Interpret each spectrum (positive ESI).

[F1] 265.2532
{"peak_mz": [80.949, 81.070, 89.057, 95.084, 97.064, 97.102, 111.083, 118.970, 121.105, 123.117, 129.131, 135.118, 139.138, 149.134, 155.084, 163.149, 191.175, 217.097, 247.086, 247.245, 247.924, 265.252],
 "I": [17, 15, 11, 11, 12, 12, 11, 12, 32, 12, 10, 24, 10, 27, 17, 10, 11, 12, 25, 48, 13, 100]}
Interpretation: Ion formula C18H33O+; adduct and structure open. Retention time: 7.3 min.

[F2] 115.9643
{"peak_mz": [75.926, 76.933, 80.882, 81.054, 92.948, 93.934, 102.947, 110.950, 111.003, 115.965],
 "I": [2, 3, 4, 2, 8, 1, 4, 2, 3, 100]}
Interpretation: Reads as inorganic or metal-containing ion. This scan alone may not settle the call. Retention time: 7.7 min.

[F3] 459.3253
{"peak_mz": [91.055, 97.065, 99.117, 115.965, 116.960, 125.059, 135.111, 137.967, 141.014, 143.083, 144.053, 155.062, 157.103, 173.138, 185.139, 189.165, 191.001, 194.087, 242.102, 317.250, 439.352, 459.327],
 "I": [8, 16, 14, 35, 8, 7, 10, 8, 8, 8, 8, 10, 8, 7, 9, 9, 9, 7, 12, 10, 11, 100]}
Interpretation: Tentative composition C30H44NaO2+. This ion alone may not settle the call. Retention time: 7.8 min.

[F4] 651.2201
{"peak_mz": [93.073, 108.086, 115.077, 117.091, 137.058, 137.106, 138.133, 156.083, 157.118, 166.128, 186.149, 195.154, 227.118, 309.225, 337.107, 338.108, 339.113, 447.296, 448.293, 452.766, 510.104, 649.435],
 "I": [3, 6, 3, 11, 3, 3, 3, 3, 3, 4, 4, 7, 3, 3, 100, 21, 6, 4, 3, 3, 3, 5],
 "label": ["", "", "", "C6H13O2+", "", "", "", "", "", "", "", "", "", "", "", "", "", "", "", "", "", ""]}
Interpretation: Ion formula C36H36NaO10+; adduct and structure open. This scan alone may not settle the call. Retention time: 7.4 min.

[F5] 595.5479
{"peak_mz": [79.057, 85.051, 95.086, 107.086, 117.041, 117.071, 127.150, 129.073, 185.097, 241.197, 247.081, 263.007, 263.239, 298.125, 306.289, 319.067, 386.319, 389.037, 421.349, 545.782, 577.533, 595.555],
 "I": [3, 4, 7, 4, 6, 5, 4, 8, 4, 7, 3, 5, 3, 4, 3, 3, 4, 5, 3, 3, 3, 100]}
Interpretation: Tentative composition C38H73O4+. The selected precursor is its M+2 isotope peak. Retention time: 7.4 min.

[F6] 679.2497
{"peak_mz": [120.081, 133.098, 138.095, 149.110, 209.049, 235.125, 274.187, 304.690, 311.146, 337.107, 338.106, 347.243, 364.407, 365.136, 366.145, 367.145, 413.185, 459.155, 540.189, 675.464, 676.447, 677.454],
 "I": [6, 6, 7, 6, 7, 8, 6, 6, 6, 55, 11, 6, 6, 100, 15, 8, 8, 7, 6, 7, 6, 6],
 "label": ["C8H10N+", "C5H13N2O2+", "", "", "", "C16H15N2+", "", "", "", "", "", "", "", "", "", "", "", "", "", "", "", ""]}
Interpretation: Tentative composition C36H35N6O8+. This scan alone may not settle the call. Retention time: 7.6 min.

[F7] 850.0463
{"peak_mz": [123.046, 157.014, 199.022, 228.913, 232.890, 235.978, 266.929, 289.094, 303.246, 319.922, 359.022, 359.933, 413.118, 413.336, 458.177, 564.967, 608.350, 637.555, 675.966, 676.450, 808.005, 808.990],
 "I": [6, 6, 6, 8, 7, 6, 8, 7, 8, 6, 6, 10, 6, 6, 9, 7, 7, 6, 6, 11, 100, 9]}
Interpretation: Losses from the precursor: C3H6 to 808.005. No confident formula. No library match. Retention time: 7.7 min.

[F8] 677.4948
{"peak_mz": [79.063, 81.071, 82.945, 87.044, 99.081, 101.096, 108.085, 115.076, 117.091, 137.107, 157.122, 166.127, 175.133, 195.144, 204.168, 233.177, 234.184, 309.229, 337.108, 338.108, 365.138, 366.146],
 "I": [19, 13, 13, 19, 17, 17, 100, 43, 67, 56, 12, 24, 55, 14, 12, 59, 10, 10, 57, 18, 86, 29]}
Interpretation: By mass alone: 87.044 C4H7O2+, 81.071 C6H9+. No confident formula. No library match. Retention time: 7.8 min.

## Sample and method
Organism: Homo sapiens
Acquired on: maXis
Run details: extract: ethanol extraction; recent antibiotic use: <1 month; material: stool; clinical group: rotavirus vaccine non-responder
Study: CMI - UVA Fecal Metabolomics 10.11.2018
Repository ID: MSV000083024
